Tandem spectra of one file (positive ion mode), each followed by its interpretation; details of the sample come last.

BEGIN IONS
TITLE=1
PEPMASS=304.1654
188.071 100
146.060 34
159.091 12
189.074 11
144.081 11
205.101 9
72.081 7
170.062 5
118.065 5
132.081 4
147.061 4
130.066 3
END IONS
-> Tentatively Val-trp, CC(C)C(N)C(=O)NC(Cc1c[nH]c2ccccc12)C(=O)O or a related isomer (C16H21N3O3, [M+H]+). Likely class: Carboxylic acids and derivatives. Confidence 0.63. Retention 172 s.
Structure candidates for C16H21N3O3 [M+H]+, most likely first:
  Val-trp, CC(C)C(N)C(=O)NC(Cc1c[nH]c2ccccc12)C(=O)O (0.63)
  2-(2-aminopentanoylamino)-3-(1H-indol-3-yl)propanoic acid, CCCC(N)C(=O)NC(Cc1c[nH]c2ccccc12)C(=O)O (0.07)
  tryptophylvaline, CC(C)C(NC(=O)C(N)Cc1c[nH]c2ccccc12)C(=O)O (0.04)
  none of these (0.26)

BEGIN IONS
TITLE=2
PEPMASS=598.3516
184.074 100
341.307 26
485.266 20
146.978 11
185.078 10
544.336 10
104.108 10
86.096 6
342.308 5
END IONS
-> Small ions: 104.108 C5H14NO+, 86.096 C5H12N+. Retention 431 s.

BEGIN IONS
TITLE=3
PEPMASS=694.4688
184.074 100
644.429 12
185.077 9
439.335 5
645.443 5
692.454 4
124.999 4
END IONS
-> Probably PC 27:1;O2, C35H68NO10P, as [M+H]+. Confidence 0.81. Retention 462 s.

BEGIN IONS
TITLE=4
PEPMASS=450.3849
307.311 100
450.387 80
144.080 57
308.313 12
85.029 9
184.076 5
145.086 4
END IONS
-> Ion formula probably C30H48N3+. Confidence 0.66. Retention 496 s.

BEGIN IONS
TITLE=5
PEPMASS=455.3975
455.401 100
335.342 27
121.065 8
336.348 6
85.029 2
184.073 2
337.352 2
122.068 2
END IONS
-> Ion formula probably C30H51N2O+. Confidence 0.65. Retention 498 s.

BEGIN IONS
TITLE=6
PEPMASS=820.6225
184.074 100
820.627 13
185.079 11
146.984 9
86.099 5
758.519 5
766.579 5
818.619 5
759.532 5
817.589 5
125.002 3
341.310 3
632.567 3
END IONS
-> Ion formula probably C48H87NO7P+. The call may need more than this one scan. Confidence 0.53. Retention 563 s.

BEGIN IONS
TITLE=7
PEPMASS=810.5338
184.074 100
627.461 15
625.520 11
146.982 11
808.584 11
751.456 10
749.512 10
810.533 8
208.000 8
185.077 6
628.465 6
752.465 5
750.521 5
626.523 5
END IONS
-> Ion C44H77NO10P+, likely [M+H]+ of C44H76NO10P; structure open. Likely class: Glycerophospholipids. Confidence 0.90. Retention 567 s.

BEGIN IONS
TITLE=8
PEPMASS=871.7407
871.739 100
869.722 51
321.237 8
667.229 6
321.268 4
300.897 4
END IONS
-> Ion formula probably C55H99O7+. Retention 659 s.

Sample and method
Source given for the study: food metagenome
Instrument: maXis
Sample metadata: extract: ethanol; material: beef; method: C18 reversed-phase UHPLC, maXis Impact, positive mode
Dataset: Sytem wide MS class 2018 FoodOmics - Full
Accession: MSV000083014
